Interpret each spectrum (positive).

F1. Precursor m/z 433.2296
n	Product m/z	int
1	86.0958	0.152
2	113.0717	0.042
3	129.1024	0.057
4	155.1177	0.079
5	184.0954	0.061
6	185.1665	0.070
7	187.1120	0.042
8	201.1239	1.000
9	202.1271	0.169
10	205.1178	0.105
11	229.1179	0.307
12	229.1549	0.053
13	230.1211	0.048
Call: Best ion formula, uncertain: C18H33N4O8+. (p = 0.59). RT 2.1 min.
Assigned peaks: m/z 86.0958 C5H12N+; m/z 113.0717 C5H9N2O+; m/z 129.1024 C6H13N2O+; m/z 155.1177 C8H15N2O+; m/z 187.1120 C13H15O+; m/z 201.1239 C9H17N2O3+; m/z 205.1178 C8H17N2O4+; m/z 229.1179 C10H17N2O4+; m/z 229.1549 C11H21N2O3+

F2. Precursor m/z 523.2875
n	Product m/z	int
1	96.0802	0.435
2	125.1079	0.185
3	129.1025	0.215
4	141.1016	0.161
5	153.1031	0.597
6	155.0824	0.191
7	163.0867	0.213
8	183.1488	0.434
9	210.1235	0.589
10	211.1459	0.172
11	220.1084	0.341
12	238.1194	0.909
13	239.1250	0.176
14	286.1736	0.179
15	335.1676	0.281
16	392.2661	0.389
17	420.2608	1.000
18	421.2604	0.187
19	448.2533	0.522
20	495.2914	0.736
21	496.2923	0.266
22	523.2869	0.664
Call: Losses from the precursor: CO to 495.2914, C2H5NO2 to 448.2533. By mass alone: 153.1031 C8H13N2O+, 129.1025 C6H13N2O+, 125.1079 C7H13N2+, 96.0802 C6H10N+. RT 2.1 min.

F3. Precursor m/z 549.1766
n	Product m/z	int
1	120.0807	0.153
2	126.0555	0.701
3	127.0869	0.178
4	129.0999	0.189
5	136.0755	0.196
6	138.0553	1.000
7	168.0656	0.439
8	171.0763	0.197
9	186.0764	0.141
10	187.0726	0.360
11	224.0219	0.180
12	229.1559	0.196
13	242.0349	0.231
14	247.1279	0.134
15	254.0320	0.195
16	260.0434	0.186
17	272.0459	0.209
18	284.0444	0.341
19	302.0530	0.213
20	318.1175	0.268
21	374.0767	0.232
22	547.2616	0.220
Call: By mass alone: 168.0656 C8H10NO3+, 138.0553 C7H8NO2+, 127.0869 C6H11N2O+, 126.0555 C6H8NO2+, 120.0807 C8H10N+. Commonly read as 120.0807 (phenylalanine immonium), though other structures fit. RT 2.2 min.

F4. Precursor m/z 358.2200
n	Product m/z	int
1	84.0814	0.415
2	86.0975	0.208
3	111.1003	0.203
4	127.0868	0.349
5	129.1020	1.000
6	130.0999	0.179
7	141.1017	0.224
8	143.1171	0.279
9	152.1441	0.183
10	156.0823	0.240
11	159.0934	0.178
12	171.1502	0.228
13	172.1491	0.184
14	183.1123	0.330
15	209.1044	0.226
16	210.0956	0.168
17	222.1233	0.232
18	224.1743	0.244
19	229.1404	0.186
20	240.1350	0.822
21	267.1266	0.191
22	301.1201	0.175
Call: By mass alone: 152.1441 C10H18N+, 127.0868 C6H11N2O+, 84.0814 C5H10N+. Commonly read as 84.0814 (lysine or pipecolate immonium), though other structures fit. RT 2.2 min.

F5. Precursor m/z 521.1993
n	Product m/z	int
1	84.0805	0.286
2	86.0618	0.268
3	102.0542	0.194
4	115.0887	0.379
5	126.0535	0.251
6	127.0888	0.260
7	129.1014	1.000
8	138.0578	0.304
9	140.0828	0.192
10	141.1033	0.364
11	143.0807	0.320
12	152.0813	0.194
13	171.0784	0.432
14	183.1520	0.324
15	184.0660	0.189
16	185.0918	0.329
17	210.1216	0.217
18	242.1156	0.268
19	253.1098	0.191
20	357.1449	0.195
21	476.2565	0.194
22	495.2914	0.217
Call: By mass alone: 152.0813 C7H10N3O+, 143.0807 C6H11N2O2+, 102.0542 C4H8NO2+, 84.0805 C5H10N+. Commonly read as 84.0805 (lysine or pipecolate immonium), though other structures fit. RT 2.2 min.

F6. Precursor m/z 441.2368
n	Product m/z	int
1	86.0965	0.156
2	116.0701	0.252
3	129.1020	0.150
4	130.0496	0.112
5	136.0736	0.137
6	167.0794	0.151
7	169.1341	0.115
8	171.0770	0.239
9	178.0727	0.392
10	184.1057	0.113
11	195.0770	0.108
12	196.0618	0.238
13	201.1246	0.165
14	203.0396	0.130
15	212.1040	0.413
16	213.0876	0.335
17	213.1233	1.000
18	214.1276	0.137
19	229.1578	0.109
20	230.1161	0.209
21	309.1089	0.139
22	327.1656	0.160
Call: By mass alone: 169.1341 C9H17N2O+, 130.0496 C5H8NO3+, 116.0701 C5H10NO2+, 86.0965 C5H12N+. Commonly read as 86.0965 (leucine or isoleucine immonium), though other structures fit. RT 2.2 min.

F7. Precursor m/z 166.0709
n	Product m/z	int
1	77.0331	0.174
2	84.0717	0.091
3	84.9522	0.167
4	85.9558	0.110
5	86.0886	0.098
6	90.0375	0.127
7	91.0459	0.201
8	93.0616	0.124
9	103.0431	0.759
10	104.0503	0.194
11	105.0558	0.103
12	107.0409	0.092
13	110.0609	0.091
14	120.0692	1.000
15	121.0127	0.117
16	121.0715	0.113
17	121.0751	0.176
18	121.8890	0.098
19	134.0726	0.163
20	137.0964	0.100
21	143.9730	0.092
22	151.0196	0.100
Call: Losses from the precursor: C2H7N to 121.0127. By mass alone: 104.0503 C7H6N+. RT 2.5 min.

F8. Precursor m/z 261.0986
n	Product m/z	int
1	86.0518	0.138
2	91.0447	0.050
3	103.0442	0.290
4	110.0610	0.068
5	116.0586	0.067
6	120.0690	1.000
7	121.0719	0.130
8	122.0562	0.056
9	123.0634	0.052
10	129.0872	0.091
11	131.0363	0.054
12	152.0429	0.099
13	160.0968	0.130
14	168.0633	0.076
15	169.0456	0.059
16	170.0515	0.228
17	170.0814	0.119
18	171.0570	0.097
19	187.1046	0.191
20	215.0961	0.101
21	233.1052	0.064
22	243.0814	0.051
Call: By mass alone: 170.0814 C8H12NO3+. Formula candidates: C12H13N4O3+ (score 0.15, explains 41%). RT 2.5 min.

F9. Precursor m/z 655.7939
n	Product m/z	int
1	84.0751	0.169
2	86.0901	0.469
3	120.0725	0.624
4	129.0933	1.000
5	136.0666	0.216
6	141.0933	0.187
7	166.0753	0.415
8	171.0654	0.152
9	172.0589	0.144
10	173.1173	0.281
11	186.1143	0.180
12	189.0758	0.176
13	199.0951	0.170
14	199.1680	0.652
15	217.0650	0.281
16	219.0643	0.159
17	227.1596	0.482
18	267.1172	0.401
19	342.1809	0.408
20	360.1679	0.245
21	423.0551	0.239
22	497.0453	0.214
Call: No annotation. RT 3.8 min.

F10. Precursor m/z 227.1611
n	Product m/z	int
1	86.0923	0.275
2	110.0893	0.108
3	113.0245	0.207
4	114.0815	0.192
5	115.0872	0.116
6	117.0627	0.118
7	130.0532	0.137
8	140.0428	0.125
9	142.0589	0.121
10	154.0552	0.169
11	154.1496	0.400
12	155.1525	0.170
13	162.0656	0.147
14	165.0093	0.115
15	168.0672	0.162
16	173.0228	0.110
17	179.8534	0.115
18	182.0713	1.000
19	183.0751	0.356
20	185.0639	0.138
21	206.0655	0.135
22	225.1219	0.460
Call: No confident match or formula. RT 3.8 min.

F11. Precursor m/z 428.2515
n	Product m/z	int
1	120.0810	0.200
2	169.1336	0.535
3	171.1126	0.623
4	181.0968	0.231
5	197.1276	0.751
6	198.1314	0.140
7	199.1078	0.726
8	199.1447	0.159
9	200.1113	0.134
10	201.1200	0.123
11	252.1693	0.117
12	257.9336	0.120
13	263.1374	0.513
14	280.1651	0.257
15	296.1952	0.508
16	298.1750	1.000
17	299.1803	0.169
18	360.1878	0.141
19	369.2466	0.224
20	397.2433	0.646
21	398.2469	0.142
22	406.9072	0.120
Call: Losses from the precursor: C5H8 to 360.1878. By mass alone: 120.0810 C8H10N+. Commonly read as 120.0810 (phenylalanine immonium), though other structures fit. RT 4.0 min.

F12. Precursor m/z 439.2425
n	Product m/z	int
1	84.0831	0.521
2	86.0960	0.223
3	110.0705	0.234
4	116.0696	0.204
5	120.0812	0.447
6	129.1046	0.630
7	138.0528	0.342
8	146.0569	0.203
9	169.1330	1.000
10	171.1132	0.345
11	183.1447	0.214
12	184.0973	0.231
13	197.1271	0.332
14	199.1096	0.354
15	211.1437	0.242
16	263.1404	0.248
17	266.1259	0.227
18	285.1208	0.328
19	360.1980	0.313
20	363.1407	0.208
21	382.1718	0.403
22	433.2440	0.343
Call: By mass alone: 120.0812 C8H10N+, 116.0696 C5H10NO2+, 110.0705 C5H8N3+, 86.0960 C5H12N+. Commonly read as 120.0812 (phenylalanine immonium), 110.0705 (histidine immonium), 86.0960 (leucine or isoleucine immonium), though other structures fit. RT 4.0 min.

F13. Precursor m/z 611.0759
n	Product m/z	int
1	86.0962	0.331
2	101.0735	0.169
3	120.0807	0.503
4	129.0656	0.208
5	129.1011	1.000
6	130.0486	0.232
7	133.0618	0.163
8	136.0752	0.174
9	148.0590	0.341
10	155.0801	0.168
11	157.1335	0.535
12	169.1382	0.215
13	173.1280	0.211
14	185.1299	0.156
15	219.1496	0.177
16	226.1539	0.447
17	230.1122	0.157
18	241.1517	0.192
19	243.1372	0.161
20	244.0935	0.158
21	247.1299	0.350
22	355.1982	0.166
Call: By mass alone: 157.1335 C8H17N2O+, 129.0656 C5H9N2O2+, 120.0807 C8H10N+, 86.0962 C5H12N+. Commonly read as 120.0807 (phenylalanine immonium), 86.0962 (leucine or isoleucine immonium), though other structures fit. RT 4.1 min.

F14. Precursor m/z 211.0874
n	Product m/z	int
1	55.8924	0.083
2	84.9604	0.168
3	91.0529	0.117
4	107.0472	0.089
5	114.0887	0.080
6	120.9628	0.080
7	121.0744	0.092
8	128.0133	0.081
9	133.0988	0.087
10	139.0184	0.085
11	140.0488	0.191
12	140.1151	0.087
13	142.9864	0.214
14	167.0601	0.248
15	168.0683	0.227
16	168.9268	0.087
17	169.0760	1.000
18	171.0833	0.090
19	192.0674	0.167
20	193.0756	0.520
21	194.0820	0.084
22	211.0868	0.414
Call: Likely formula C13H10N2O ([M+H]+, ion C13H11N2O+). (p = 0.82). RT 4.7 min.
Candidates for C13H10N2O [M+H]+, with the chance of each: 1-acetyl beta carboline, CC(=O)c1nccc2c1[nH]c1ccccc12 0.32; something else 0.68
Assigned peaks: m/z 140.0488 C10H6N+; m/z 167.0601 C11H7N2+; m/z 168.0683 C11H8N2+•; m/z 169.0760 C11H9N2+; m/z 192.0674 C13H8N2+•; m/z 193.0756 C13H9N2+; m/z 211.0868 C13H11N2O+ (precursor)

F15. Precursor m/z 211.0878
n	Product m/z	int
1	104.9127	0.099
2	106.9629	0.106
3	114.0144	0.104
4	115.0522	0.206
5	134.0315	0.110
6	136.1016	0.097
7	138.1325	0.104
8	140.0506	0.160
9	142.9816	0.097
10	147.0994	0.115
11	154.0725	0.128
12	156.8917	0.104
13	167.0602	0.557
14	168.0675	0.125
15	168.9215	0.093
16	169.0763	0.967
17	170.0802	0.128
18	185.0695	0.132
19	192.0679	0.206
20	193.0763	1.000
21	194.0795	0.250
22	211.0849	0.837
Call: Likely formula C13H10N2O ([M+H]+, ion C13H11N2O+). A better scan would help confirm this. (p = 0.81). RT 4.8 min.
Candidates for C13H10N2O [M+H]+, with the chance of each: 1-acetyl beta carboline, CC(=O)c1nccc2c1[nH]c1ccccc12 0.23; something else 0.77
Assigned peaks: m/z 167.0602 C11H7N2+; m/z 168.0675 C11H8N2+•; m/z 169.0763 C11H9N2+; m/z 192.0679 C13H8N2+•; m/z 193.0763 C13H9N2+; m/z 211.0849 C13H11N2O+ (precursor)

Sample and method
The study covers: Staphylococcus aureus, Staphylococcus haemolyticus, Acinetobacter pittii, Pantoea conspicua
Instrument: maXis
Preparation in this study: 50% MeOH extraction of bacterial isolates; C18 reversed-phase UHPLC, Bruker maXis Impact QTOF, positive mode LC-MS/MS, 5 uL injection.
Extract: 50% methanol
Material: bacterial isolate extract
Method: C18 reversed phase, positive mode, maXis Impact
Study: Metabolome vs Metagenome Project
